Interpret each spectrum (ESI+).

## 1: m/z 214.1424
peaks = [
    (214.1419,100,"C11H20NO3+ (precursor)"),
    (116.0694,48,"C5H10NO2+ (C6H10O lost)"),
    (168.1363,10,"C10H18NO+ (CH2O2 lost)"),
    (117.0733,8),
    (99.0801,6,"C6H11O+"),
    (81.0695,4,"C6H9+"),
    (125.9850,4),
    (193.0867,3),
    (191.0984,3),
    (184.0830,3)
]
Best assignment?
Likely formula C11H19NO3 ([M+H]+, ion C11H20NO3+). Retention 212 s.

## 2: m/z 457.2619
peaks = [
    (215.1381,100,"C10H19N2O3+"),
    (243.1320,72,"C11H19N2O4+"),
    (342.1997,70,"C16H28N3O5+"),
    (457.2562,48),
    (86.0976,43,"C5H12N+"),
    (116.0693,41,"C5H10NO2+"),
    (120.0788,33,"C8H10N+"),
    (197.1265,31,"C10H17N2O2+"),
    (84.0815,24,"C5H10N+"),
    (136.0743,24,"C8H10NO+")
]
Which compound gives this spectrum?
Tentative composition C21H37N4O7+. This scan alone may not settle the call. Retention 185 s.

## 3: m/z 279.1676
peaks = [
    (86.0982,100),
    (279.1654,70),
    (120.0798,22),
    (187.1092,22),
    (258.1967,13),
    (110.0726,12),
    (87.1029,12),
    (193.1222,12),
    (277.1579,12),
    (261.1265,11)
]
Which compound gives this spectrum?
Composition C15H23N2O3+; not identified further. This scan alone may not settle the call. Retention 183 s.

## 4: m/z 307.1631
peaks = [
    (180.0994,100,"C10H14NO2+"),
    (164.0678,67),
    (182.0810,44,"C9H12NO3+"),
    (124.0743,42,"C7H10NO+"),
    (136.0728,35),
    (166.0853,33,"C9H12NO2+"),
    (147.1140,32,"C6H15N2O2+"),
    (288.1575,29),
    (86.0977,27,"C5H12N+"),
    (195.1176,22,"C15H15+")
]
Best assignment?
Tentative composition C16H23N2O4+. This scan alone may not settle the call. Retention 181 s.

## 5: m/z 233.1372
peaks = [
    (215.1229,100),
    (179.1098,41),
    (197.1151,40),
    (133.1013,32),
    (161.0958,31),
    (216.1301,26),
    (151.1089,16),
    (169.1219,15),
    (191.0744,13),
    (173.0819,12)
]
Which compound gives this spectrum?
Tentative composition C11H21O5+. This scan alone may not settle the call. Retention 184 s.

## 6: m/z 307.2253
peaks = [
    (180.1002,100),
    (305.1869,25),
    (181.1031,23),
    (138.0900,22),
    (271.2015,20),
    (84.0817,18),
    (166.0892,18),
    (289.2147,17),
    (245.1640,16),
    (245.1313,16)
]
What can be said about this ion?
Losses from the precursor: H2O to 289.2147. Low-mass fragments fit 84.0817 C5H10N+. Often a marker: 84.0817 (lysine or pipecolate immonium); isomers are possible. Retention 198 s.

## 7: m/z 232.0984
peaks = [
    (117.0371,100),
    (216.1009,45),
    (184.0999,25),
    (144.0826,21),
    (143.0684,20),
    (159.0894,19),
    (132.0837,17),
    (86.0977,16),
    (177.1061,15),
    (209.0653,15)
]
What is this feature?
Composition C10H18NO3S+; not identified further. This scan alone may not settle the call. Retention 168 s.

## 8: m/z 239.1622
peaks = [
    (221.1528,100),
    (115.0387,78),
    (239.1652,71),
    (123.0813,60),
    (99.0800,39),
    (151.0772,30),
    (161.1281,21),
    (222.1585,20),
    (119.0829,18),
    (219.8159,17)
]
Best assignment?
Composition C14H23O3+; not identified further. Retention 200 s.

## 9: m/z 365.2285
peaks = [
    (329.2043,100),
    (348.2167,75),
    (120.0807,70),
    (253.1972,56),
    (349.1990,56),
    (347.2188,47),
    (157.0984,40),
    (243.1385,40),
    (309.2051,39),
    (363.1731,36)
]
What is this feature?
Losses from the precursor: H2O to 347.2188. Retention 215 s.

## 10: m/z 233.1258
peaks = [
    (216.1008,100,"C13H14NO2+ (NH3 lost)"),
    (117.0347,44,"C8H5O+"),
    (233.1288,36,"C13H17N2O2+ (precursor)"),
    (184.0958,35),
    (132.0803,26,"C9H10N+"),
    (159.0880,21),
    (143.0722,15),
    (130.0652,15,"C9H8N+"),
    (217.1024,13),
    (214.0827,11)
]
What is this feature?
Tentatively Tryptophan ethyl ester, CCOC(=O)C(N)Cc1c[nH]c2ccccc12 (C13H16N2O2, [M+H]+). Retention 164 s.
Chance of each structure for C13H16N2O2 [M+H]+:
0.63 Tryptophan ethyl ester, CCOC(=O)C(N)Cc1c[nH]c2ccccc12
0.37 other

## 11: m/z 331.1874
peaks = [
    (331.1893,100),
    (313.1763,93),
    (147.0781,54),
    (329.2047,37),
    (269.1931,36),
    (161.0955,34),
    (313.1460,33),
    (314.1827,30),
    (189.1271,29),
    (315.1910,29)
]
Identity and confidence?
Losses from the precursor: H2O to 313.1763. Retention 218 s.

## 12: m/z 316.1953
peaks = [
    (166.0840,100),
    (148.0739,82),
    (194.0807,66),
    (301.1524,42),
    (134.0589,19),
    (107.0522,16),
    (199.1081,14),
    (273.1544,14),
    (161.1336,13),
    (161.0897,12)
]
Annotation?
Low-mass fragments fit 161.0897 C6H13N2O3+. Retention 217 s.

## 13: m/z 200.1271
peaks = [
    (200.1264,100,"C10H18NO3+ (precursor)"),
    (116.0698,83,"C5H10NO2+ (C5H8O lost)"),
    (154.1270,12),
    (117.0739,10),
    (181.0837,7),
    (85.0646,6,"C5H9O+"),
    (135.0811,6,"C9H11O+ (CH7NO2 lost)"),
    (106.9903,5),
    (163.0733,5),
    (177.0405,4)
]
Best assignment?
Likely formula C10H17NO3 ([M+H]+, ion C10H18NO3+). This scan alone may not settle the call. Retention 170 s.

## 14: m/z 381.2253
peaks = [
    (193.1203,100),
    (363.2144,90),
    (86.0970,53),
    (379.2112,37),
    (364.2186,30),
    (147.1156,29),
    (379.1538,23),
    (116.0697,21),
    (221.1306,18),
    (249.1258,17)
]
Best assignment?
Losses from the precursor: H2O to 363.2144. Low-mass fragments fit 116.0697 C5H10NO2+, 86.0970 C5H12N+. Often a marker: 86.0970 (leucine or isoleucine immonium); isomers are possible. Retention 181 s.

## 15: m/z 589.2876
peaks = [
    (246.1103,100,"C14H16NO3+"),
    (474.2195,82,"C24H32N3O7+"),
    (218.1153,58,"C13H16NO2+"),
    (589.2897,43,"C29H41N4O9+ (precursor)"),
    (345.1806,34),
    (227.1034,26),
    (587.3364,24),
    (475.2261,23),
    (305.1344,23),
    (586.2866,20)
]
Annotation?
Likely formula C29H40N4O9 ([M+H]+, ion C29H41N4O9+). Retention 194 s.

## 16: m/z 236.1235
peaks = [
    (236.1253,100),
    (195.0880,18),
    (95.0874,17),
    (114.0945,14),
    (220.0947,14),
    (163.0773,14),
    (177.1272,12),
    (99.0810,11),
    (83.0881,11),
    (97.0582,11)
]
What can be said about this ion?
Composition C11H19NNaO3+; not identified further. This ion alone may not settle the call. Retention 213 s.

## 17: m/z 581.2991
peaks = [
    (120.0811,100,"C8H10N+"),
    (522.7599,76),
    (581.3006,76,"C28H42N6NaO6+ (precursor)"),
    (265.1528,54),
    (385.2152,36),
    (523.2651,24),
    (449.2230,20),
    (449.7263,16),
    (579.3070,15),
    (296.2099,14)
]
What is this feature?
Tentative composition C28H42N6NaO6+. This ion alone may not settle the call. Retention 174 s.

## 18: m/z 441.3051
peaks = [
    (439.2892,100),
    (229.1534,92,"C11H21N2O3+"),
    (441.3045,67,"C22H41N4O5+ (precursor)"),
    (86.0982,42),
    (183.1493,28,"C10H19N2O+"),
    (211.1419,26,"C11H19N2O2+"),
    (326.2032,24,"C16H28N3O4+"),
    (197.1262,21,"C10H17N2O2+"),
    (129.1001,17,"C6H13N2O+"),
    (230.1562,16)
]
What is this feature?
Tentative composition C22H41N4O5+. Retention 182 s.

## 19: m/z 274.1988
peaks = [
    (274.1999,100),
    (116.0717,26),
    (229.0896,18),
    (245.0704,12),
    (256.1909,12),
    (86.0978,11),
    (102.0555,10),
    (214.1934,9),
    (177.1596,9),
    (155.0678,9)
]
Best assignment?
Tentative composition C14H28NO4+. This scan alone may not settle the call. Retention 187 s.

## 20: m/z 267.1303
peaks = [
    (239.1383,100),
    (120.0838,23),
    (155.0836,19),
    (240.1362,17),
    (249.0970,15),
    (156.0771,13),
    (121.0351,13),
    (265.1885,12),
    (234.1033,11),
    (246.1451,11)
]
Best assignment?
Ranked ion formulas (unconfirmed): C13H19N2O4+ (score 0.28, explains 58%). Retention 172 s.

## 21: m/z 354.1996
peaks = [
    (134.0956,100,"C9H12N+"),
    (354.1990,58,"C17H28N3O5+ (precursor)"),
    (86.0966,36,"C5H12N+"),
    (116.0693,24,"C5H10NO2+"),
    (352.1418,22),
    (159.0880,16),
    (211.1373,15),
    (84.0462,13),
    (336.1817,13),
    (193.1171,11,"C7H17N2O4+")
]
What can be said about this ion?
Likely formula C17H27N3O5 ([M+H]+, ion C17H28N3O5+). This scan alone may not settle the call. Retention 185 s.
Chance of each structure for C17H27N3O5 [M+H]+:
0.11 CCC(C)C(NC(=O)C1CCCN1C=O)C(=O)N1CCCC1C(=O)O (in silico)
0.06 CC(C)CC(NC(=O)C1CCCN1C=O)C(=O)N1CCCC1C(=O)O (in silico)
0.83 other

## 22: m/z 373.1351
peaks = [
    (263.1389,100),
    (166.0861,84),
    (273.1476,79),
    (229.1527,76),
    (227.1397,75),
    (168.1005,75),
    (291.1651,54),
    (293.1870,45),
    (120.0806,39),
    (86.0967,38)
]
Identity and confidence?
Low-mass fragments fit 86.0967 C5H12N+. Often a marker: 86.0967 (leucine or isoleucine immonium); isomers are possible. Retention 182 s.

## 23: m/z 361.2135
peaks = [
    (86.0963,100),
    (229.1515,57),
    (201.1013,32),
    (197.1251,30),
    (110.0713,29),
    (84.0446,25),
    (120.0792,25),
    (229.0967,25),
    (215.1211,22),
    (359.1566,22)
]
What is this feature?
Low-mass fragments fit 86.0963 C5H12N+, 84.0446 C4H6NO+. Often a marker: 86.0963 (leucine or isoleucine immonium), 84.0446 (glutamate or glutamine fragment); isomers are possible. Retention 180 s.

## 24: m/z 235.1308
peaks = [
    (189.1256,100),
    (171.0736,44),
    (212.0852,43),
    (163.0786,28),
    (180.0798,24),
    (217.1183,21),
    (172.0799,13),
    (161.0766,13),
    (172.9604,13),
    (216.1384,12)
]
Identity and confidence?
Tentative composition C14H19O3+. Some main peaks are unassigned, so the spectrum may be mixed. Retention 191 s.

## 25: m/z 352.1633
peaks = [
    (120.0803,100,"C8H10N+"),
    (352.1670,69,"C20H22N3O3+ (precursor)"),
    (188.0692,49,"C11H10NO2+"),
    (205.0952,41,"C11H13N2O2+"),
    (350.2087,33),
    (116.0688,19,"C5H10NO2+"),
    (86.0961,18,"C5H12N+"),
    (191.1174,15,"C11H15N2O+"),
    (157.1338,14),
    (185.1300,14,"C14H17+")
]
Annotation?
[M+H]+ of C20H21N3O3; probably H-phe-trp-oh, NC(Cc1ccccc1)C(=O)NC(Cc1c[nH]c2ccccc12)C(=O)O or a near isomer. Likely class: Carboxylic acids and derivatives. Retention 172 s.
Chance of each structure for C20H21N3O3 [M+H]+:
0.88 H-phe-trp-oh, NC(Cc1ccccc1)C(=O)NC(Cc1c[nH]c2ccccc12)C(=O)O
0.12 other

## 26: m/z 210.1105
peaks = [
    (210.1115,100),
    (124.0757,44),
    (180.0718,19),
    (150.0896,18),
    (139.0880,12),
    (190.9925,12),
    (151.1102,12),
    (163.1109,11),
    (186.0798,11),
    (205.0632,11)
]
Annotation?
Tentative composition C11H16NO3+. Retention 181 s.

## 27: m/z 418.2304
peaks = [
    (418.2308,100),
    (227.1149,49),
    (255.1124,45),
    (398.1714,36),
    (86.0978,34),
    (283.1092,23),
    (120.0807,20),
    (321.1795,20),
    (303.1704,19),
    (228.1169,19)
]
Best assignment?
Low-mass fragments fit 120.0807 C8H10N+, 86.0978 C5H12N+. Often a marker: 120.0807 (phenylalanine immonium), 86.0978 (leucine or isoleucine immonium); isomers are possible. Retention 204 s.

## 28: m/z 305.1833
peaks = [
    (180.1003,100,"C10H14NO2+"),
    (305.1846,96,"C17H25N2O3+ (precursor)"),
    (144.0638,30,"C6H10NO3+"),
    (166.0839,28,"C9H12NO2+"),
    (124.0769,28,"C7H10NO+"),
    (138.0895,26,"C8H12NO+"),
    (245.1639,18,"C15H21N2O+ (C2H4O2 lost)"),
    (165.1272,16,"C11H17O+"),
    (168.0991,16),
    (289.1476,16)
]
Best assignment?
Likely formula C17H24N2O3 ([M+H]+, ion C17H25N2O3+). This scan alone may not settle the call. Retention 203 s.

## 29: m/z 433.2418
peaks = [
    (263.1385,100,"C14H19N2O3+"),
    (120.0798,41,"C8H10N+"),
    (187.1030,29),
    (116.0715,22,"C5H10NO2+"),
    (431.2305,17),
    (110.0730,17),
    (136.0763,14,"C8H10NO+"),
    (274.1227,13,"C19H16NO+"),
    (159.0885,12),
    (201.1237,12,"C9H17N2O3+")
]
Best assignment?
Tentative composition C22H33N4O5+. This scan alone may not settle the call. Retention 186 s.

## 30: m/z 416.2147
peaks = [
    (154.0856,100,"C8H12NO2+"),
    (301.1527,52,"C17H21N2O3+"),
    (126.0916,45,"C7H12NO+"),
    (416.2121,24,"C22H30N3O5+ (precursor)"),
    (86.0980,24),
    (273.1552,17),
    (116.0692,16,"C5H10NO2+"),
    (159.0911,16,"C10H11N2+"),
    (414.2164,13),
    (213.1169,12)
]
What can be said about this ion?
Likely formula C22H29N3O5 ([M+H]+, ion C22H30N3O5+). This scan alone may not settle the call. Retention 216 s.
Chance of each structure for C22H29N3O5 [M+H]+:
0.10 CCC(=O)N1CCCC1C(=O)NC(Cc1ccccc1)C(=O)N1CCCC1C(=O)O (in silico)
0.90 other

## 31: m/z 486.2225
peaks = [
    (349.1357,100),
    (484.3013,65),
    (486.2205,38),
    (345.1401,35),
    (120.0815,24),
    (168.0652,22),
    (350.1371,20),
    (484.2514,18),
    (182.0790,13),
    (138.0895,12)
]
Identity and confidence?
No confident match or formula. Retention 219 s.

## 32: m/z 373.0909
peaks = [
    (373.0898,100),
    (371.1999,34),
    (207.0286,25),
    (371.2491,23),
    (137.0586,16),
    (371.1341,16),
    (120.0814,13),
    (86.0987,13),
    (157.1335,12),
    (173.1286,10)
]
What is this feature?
No annotation. Retention 200 s.

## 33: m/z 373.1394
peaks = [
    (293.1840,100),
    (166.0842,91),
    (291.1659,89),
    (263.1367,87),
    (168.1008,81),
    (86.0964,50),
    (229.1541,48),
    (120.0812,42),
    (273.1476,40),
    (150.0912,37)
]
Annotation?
Losses from the precursor: SO3 to 293.1840. Low-mass fragments fit 86.0964 C5H12N+. Often a marker: 86.0964 (leucine or isoleucine immonium); isomers are possible. Retention 181 s.

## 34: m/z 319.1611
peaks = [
    (319.1624,100,"C15H24N2NaO4+ (precursor)"),
    (222.1081,37,"C10H17NNaO3+ (C5H7NO lost)"),
    (86.0974,13,"C5H12N+"),
    (300.1909,11),
    (195.0859,11),
    (120.0775,8,"C6H11NNa+"),
    (79.0567,7),
    (132.0977,7),
    (159.0759,6),
    (116.0732,6)
]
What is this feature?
Tentative composition C15H24N2NaO4+. This scan alone may not settle the call. Retention 176 s.

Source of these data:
Sample origin: Mus musculus
Mass spectrometer: maXis
Study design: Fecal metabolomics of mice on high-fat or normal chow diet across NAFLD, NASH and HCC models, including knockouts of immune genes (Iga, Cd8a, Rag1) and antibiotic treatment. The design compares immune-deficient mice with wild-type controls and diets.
Extract: ethanol-water (9:1)
Method: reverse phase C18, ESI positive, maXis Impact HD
Strain: FVB
Genotype: Iga knockout
Health: FVB, NASH driven HCC, no IgA
Treatment: high-fat diet
Antibiotics: none
Time: 5 months
Material: feces
Data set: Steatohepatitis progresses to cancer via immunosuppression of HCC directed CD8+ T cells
